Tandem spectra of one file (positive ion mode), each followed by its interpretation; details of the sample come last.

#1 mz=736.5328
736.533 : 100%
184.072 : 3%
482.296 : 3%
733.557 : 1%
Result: Ion formula probably C42H75NO7P+. This scan alone may not settle the call. Eluted at 9.9 min.

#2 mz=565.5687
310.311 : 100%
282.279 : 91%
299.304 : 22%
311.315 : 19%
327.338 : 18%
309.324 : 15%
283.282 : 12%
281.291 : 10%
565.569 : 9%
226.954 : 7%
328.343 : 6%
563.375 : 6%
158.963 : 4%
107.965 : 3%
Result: [M+H]+ of C36H72N2O2; probably N-[2-(hexadecanoylamino)ethyl]octadecanamide, CCCCCCCCCCCCCCCCCC(=O)NCCNC(=O)CCCCCCCCCCCCCCC or a near isomer. Class: Fatty Acyls. Eluted at 13.1 min.
Fragment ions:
  m/z 282.279 C18H36NO+
  m/z 299.304 C18H39N2O+
  m/z 310.311 C20H40NO+
  m/z 327.338 C20H43N2O+
  m/z 565.569 precursor
Possible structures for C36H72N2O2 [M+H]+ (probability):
  N-[2-(hexadecanoylamino)ethyl]octadecanamide, CCCCCCCCCCCCCCCCCC(=O)NCCNC(=O)CCCCCCCCCCCCCCC, p=0.73
  other, p=0.27

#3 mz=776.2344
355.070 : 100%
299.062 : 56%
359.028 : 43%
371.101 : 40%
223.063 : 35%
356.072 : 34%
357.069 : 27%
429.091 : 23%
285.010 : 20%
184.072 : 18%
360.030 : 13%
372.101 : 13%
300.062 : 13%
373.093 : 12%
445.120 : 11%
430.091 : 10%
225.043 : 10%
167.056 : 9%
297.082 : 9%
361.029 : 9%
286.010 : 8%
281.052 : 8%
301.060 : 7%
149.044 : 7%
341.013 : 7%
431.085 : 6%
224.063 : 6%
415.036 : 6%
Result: Reads as siloxane background ion. Eluted at 10.5 min.

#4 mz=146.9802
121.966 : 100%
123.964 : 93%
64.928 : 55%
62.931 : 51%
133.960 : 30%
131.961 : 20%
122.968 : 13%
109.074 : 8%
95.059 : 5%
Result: Reads as inorganic or metal-containing ion. Eluted at 13.1 min.

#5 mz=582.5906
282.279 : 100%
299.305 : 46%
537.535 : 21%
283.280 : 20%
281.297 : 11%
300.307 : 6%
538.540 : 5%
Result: [M+NH4]+ of C36H72N2O2; probably N-[2-(hexadecanoylamino)ethyl]octadecanamide, CCCCCCCCCCCCCCCCCC(=O)NCCNC(=O)CCCCCCCCCCCCCCC or a near isomer. Eluted at 11.9 min.
Fragment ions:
  m/z 282.279 C18H36NO+
  m/z 299.305 C18H39N2O+
  m/z 537.535 C34H69N2O2+ (C2H7N lost)
Possible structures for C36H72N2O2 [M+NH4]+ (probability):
  N-[2-(hexadecanoylamino)ethyl]octadecanamide, CCCCCCCCCCCCCCCCCC(=O)NCCNC(=O)CCCCCCCCCCCCCCC, p=0.71
  other, p=0.29

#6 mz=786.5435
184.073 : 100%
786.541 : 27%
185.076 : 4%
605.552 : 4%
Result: Ion formula probably C46H77NO7P+. Another ion of the same compound would help confirm this. Eluted at 10.1 min.
Fragment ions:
  m/z 184.073 C5H15NO4P+
  m/z 786.541 precursor

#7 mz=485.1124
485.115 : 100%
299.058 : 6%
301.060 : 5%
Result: Reads as siloxane background ion. This scan alone may not settle the call. Eluted at 8.2 min.

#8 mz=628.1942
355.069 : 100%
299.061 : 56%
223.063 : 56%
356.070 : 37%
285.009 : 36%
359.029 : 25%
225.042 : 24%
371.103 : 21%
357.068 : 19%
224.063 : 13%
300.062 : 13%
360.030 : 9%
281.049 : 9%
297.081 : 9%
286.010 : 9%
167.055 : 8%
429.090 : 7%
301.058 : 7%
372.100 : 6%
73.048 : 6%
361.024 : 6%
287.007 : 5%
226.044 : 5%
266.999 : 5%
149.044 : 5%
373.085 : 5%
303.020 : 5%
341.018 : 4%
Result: Reads as siloxane background ion. Eluted at 9.5 min.

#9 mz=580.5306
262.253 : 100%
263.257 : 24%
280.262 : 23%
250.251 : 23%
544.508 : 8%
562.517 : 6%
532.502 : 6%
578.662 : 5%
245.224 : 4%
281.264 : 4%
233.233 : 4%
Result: C36H70NO4+; most likely C36H69NO4 as [M+H]+. No structure assigned. Class: Fatty Acyls. Eluted at 11.1 min.
Fragment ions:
  m/z 262.253 C18H32N+
  m/z 280.262 C18H34NO+
  m/z 544.508 C36H66NO2+ (2 H2O lost)
  m/z 562.517 C36H68NO3+ (H2O lost)

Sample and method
Source given for the study: food metagenome
Mass spectrometer: maXis
Preparation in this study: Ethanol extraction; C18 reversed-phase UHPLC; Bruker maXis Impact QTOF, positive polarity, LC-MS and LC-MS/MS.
Setting: Amazon food
Food: Yellow_cassava
Method: C18 RP-UHPLC, maXis Impact, positive mode
Extract: ethanol
Material: food
Dataset: UrbanizationGradient Foods
